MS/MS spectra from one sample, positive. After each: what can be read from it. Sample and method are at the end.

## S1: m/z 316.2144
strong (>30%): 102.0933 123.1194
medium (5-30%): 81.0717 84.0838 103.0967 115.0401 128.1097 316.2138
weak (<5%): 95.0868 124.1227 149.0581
Tentative composition C16H30NO5+. This scan alone may not settle the call. Some main peaks are unassigned, so the spectrum may be mixed. RT = 2.4 min

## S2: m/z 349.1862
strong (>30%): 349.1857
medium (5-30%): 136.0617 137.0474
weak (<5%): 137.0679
Tentative composition C17H25N4O4+. This ion alone may not settle the call. RT = 2.6 min.
Peak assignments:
- m/z 349.1857 precursor
- m/z 137.0474 C7H7NO2+•
- m/z 136.0617 C7H8N2O+•

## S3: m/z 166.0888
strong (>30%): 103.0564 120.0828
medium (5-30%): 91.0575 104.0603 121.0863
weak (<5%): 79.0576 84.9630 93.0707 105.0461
Precursor loses CH2O2 to 120.0828. Candidate ion formulas, none certain: C6H16NO2S+ (61% of fragment height). If right, neutral C6H15NO2S, [M+H]+. Assuming C6H16NO2S+: peaks explained: 120.0828 C5H14NS+, 103.0564 C5H11S+, 91.0575 C4H11S+. RT = 0.5 min

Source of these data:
Sample origin: Mus musculus
Mass spectrometer: impact
This injection: method: C18 RP-UHPLC, Bruker Maxis Impact, positive mode LC-MS/MS
Repository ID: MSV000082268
